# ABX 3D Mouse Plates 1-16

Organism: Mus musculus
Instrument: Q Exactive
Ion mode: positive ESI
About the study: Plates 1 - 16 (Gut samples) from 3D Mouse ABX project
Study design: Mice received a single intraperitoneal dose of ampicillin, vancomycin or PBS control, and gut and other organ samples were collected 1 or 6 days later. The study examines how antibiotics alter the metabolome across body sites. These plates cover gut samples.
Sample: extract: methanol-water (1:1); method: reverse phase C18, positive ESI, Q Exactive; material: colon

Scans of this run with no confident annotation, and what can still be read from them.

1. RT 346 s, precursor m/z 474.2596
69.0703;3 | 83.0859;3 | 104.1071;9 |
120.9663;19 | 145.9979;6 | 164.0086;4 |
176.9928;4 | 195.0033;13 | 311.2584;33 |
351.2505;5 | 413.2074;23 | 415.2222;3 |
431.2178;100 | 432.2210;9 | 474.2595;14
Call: A weak lead: LPE 16:1, C21H42NO7P, [M+Na]+.
Peak formulas, by exact mass: m/z 104.1071 C5H14NO+; m/z 145.9979 C2H6NNaO3P+; m/z 164.0086 C2H8NNaO4P+; m/z 195.0033 C3H9NaO6P+; m/z 311.2584 C19H35O3+; m/z 351.2505 C19H36NaO4+; m/z 413.2074 C19H35NaO6P+ (loss of C2H7NO); m/z 431.2178 C19H37NaO7P+ (loss of C2H5N); m/z 474.2595 C21H42NNaO7P+ precursor

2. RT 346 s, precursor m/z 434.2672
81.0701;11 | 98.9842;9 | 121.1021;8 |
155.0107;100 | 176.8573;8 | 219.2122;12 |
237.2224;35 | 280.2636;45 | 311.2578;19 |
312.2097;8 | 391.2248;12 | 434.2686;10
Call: A weak lead: LPE 16:1, C21H42NO7P, [M+H-H2O]+. Another ion of the same compound would help confirm this.
Peak formulas, by exact mass: m/z 81.0701 C6H9+; m/z 98.9842 H4O4P+; m/z 121.1021 C9H13+; m/z 155.0107 C3H8O5P+; m/z 237.2224 C16H29O+; m/z 280.2636 C18H34NO+; m/z 311.2578 C19H35O3+; m/z 391.2248 C19H36O6P+ (loss of C2H5N); m/z 434.2686 C21H41NO6P+ precursor

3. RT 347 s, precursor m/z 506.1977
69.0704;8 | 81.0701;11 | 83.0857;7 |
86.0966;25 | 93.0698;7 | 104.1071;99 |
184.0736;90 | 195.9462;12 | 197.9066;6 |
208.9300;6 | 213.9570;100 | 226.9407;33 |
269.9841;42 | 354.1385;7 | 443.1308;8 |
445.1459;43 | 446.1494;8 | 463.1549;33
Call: Fragments with one fitting formula: 104.1071 C5H14NO+, 93.0698 C7H9+, 86.0966 C5H12N+, 83.0857 C6H11+, 81.0701 C6H9+, 69.0704 C5H9+. Possible markers: 104.1071 (choline).
